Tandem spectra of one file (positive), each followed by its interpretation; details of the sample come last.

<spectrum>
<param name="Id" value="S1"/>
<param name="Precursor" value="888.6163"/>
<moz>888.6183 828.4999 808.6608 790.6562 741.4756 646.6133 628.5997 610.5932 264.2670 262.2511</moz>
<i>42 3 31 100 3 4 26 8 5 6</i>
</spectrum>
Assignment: Tentatively the lipid SHexCer 42:3;O2 (C48H89NO11S, [M+H]+). Retention time: 6.4 min.
Peak formulas, by exact mass: m/z 888.6183 C48H90NO11S+ (precursor) | m/z 808.6608 C48H90NO8+ (SO3 lost) | m/z 790.6562 C48H88NO7+ (H2O4S lost) | m/z 264.2670 C18H34N+ | m/z 262.2511 C18H32N+

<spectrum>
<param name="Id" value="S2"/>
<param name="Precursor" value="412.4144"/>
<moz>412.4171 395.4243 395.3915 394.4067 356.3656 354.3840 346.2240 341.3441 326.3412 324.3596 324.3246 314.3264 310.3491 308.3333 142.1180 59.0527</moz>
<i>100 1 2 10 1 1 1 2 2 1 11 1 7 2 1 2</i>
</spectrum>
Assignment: Ion formula probably C26H54NO2+. A better scan would help confirm this. Retention time: 6.5 min.

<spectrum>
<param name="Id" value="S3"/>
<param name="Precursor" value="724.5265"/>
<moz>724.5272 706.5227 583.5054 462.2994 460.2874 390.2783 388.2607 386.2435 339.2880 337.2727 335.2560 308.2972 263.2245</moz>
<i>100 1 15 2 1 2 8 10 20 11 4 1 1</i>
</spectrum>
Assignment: Tentatively the lipid PE O-36:5 (C41H74NO7P, [M+H]+). Retention time: 6.5 min.
Peak formulas, by exact mass: m/z 724.5272 C41H75NO7P+ (precursor) | m/z 583.5054 C39H67O3+ (C2H8NO4P lost) | m/z 462.2994 C23H45NO6P+ | m/z 388.2607 C20H39NO4P+ | m/z 386.2435 C20H37NO4P+ | m/z 339.2880 C21H39O3+ | m/z 337.2727 C21H37O3+ | m/z 335.2560 C21H35O3+

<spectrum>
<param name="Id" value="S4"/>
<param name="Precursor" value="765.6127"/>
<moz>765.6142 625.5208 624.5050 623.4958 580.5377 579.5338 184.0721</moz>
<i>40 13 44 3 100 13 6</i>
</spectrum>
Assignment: Ion formula probably C41H86N2O8P+. A better scan would help confirm this. Retention time: 6.5 min.

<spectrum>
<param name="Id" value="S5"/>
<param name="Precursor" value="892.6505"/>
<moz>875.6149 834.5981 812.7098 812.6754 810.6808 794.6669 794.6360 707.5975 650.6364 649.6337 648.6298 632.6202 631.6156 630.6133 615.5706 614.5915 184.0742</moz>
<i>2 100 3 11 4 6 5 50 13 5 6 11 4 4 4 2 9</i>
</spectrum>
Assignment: Ion formula probably C48H92NO11S+. What was isolated is the M+2 isotope of that ion. Retention time: 6.5 min.

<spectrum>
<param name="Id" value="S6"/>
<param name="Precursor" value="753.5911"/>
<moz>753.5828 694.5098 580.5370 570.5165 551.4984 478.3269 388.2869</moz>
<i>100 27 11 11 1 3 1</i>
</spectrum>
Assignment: C41H83N2NaO6P+; most likely C41H83N2O6P as [M+Na]+. No structure assigned. Class: Sphingolipids. Retention time: 6.6 min.
Peak formulas, by exact mass: m/z 753.5828 C41H83N2NaO6P+ (precursor) | m/z 694.5098 C38H74NNaO6P+ (C3H9N lost)

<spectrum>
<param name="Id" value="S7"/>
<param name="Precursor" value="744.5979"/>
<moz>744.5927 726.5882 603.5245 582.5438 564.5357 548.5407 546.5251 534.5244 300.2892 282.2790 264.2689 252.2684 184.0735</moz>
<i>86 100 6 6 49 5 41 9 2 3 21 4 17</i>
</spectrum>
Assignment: Tentatively the lipid HexCer 36:1;O3 (C42H81NO9, [M+H]+). Retention time: 6.6 min.
Peak formulas, by exact mass: m/z 744.5927 C42H82NO9+ (precursor) | m/z 726.5882 C42H80NO8+ (H2O lost) | m/z 582.5438 C36H72NO4+ (C6H10O5 lost) | m/z 564.5357 C36H70NO3+ (C6H12O6 lost) | m/z 548.5407 C36H70NO2+ (C6H12O7 lost) | m/z 546.5251 C36H68NO2+ (C6H14O7 lost) | m/z 534.5244 C35H68NO2+ | m/z 264.2689 C18H34N+ | m/z 252.2684 C17H34N+ | m/z 184.0735 C9H12O4+•

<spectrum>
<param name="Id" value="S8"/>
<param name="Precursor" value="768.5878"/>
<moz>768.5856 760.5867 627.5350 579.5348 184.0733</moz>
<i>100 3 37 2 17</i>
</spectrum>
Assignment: C44H83NO7P+; most likely C44H82NO7P as [M+H]+. No structure assigned. Retention time: 6.7 min.
Peak formulas, by exact mass: m/z 768.5856 C44H83NO7P+ (precursor) | m/z 627.5350 C41H71O4+ (C3H12NO3P lost) | m/z 579.5348 C37H71O4+ (C7H12NO3P lost) | m/z 184.0733 C5H15NO4P+

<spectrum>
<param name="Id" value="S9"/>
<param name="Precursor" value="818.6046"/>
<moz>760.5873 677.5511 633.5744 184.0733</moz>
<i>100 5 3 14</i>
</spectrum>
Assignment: Ion formula probably C48H85NO7P+. A better scan would help confirm this. Some main peaks are unassigned, so the spectrum may be mixed. Retention time: 6.7 min.

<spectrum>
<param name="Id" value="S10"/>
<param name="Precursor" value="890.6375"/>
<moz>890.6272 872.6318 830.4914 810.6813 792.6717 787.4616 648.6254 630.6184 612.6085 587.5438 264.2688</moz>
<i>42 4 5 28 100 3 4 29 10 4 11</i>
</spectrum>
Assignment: Tentatively the lipid SHexCer 42:2;O2 (C48H91NO11S, [M+H]+). Retention time: 6.8 min.
Peak formulas, by exact mass: m/z 890.6272 C48H92NO11S+ (precursor) | m/z 872.6318 C48H90NO10S+ (H2O lost) | m/z 810.6813 C48H92NO8+ (SO3 lost) | m/z 792.6717 C48H90NO7+ (H2O4S lost) | m/z 630.6184 C42H80NO2+ | m/z 264.2688 C18H34N+

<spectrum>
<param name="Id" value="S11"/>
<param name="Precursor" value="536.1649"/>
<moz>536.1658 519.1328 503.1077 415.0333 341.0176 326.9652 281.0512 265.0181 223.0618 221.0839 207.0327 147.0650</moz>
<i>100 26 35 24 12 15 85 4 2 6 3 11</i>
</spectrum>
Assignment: Likely siloxane background ion. Retention time: 6.8 min.

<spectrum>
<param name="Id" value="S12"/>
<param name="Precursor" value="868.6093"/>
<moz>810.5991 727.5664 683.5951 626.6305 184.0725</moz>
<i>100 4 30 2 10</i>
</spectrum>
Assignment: Ion formula probably C48H87NO10P+. A better scan would help confirm this. Retention time: 6.9 min.
Peak formulas, by exact mass: m/z 810.5991 C46H85NO8P+ (C2H2O2 lost) | m/z 683.5951 C45H79O4+ (C3H8NO6P lost) | m/z 184.0725 C5H15NO4P+

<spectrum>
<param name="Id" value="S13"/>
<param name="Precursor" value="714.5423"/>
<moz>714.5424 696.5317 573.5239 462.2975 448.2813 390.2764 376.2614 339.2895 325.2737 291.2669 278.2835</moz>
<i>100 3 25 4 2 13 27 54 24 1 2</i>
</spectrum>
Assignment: Ion formula probably C40H77NO7P+. Retention time: 6.9 min.
Peak formulas, by exact mass: m/z 714.5424 C40H77NO7P+ (precursor) | m/z 696.5317 C40H75NO6P+ (H2O lost) | m/z 573.5239 C38H69O3+ (C2H8NO4P lost) | m/z 462.2975 C23H45NO6P+ | m/z 339.2895 C21H39O3+ | m/z 325.2737 C20H37O3+

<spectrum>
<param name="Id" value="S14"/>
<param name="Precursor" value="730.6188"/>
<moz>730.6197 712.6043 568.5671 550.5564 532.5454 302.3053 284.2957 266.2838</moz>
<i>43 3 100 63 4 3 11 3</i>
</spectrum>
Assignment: Probably HexCer 36:0;O2, C42H83NO8, as [M+H]+. Retention time: 7.0 min.
Peak formulas, by exact mass: m/z 730.6197 C42H84NO8+ (precursor) | m/z 568.5671 C36H74NO3+ (C6H10O5 lost) | m/z 550.5564 C36H72NO2+ (C6H12O6 lost) | m/z 284.2957 C18H38NO+

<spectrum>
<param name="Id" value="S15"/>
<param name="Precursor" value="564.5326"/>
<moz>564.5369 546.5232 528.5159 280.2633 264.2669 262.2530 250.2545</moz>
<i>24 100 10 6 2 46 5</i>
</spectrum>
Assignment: Tentatively the lipid Cer 36:2;O2 (C36H69NO3, [M+H]+). Retention time: 7.0 min.
Peak formulas, by exact mass: m/z 564.5369 C36H70NO3+ (precursor) | m/z 546.5232 C36H68NO2+ (H2O lost) | m/z 528.5159 C36H66NO+ (2 H2O lost) | m/z 280.2633 C18H34NO+ | m/z 262.2530 C18H32N+

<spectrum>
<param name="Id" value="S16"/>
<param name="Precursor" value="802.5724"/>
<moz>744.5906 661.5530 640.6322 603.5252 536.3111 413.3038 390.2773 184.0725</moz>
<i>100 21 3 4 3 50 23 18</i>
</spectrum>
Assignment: Ion formula C47H81NO7P+; adduct and structure open. Retention time: 7.0 min.

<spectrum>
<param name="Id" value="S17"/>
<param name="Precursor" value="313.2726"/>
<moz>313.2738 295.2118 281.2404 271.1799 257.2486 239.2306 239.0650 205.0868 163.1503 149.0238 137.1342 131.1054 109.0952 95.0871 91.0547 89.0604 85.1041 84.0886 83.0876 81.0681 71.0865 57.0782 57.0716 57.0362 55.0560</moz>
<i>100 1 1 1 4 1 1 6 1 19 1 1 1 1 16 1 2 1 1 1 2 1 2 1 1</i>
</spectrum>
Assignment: By mass alone: 91.0547 C7H7+, 89.0604 C4H9O2+. Retention time: 7.1 min.

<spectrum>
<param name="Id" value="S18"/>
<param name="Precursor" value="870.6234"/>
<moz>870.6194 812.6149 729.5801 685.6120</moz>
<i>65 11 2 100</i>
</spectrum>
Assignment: Tentatively the lipid PS 42:3 (C48H88NO10P, [M+H]+). Retention time: 7.1 min.
Peak formulas, by exact mass: m/z 870.6194 C48H89NO10P+ (precursor) | m/z 812.6149 C46H87NO8P+ (C2H2O2 lost) | m/z 685.6120 C45H81O4+ (C3H8NO6P lost)

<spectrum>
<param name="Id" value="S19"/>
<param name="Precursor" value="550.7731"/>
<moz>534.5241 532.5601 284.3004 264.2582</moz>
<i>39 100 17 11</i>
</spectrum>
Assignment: Likely inorganic or metal-containing ion. Retention time: 7.2 min.

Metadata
Organism or sample type: Mus musculus
Sample metadata: material: sciatic nerve; treatment: high-fat diet, diet reversed to control; strain: C57BL/6; time: 24 weeks of age
Data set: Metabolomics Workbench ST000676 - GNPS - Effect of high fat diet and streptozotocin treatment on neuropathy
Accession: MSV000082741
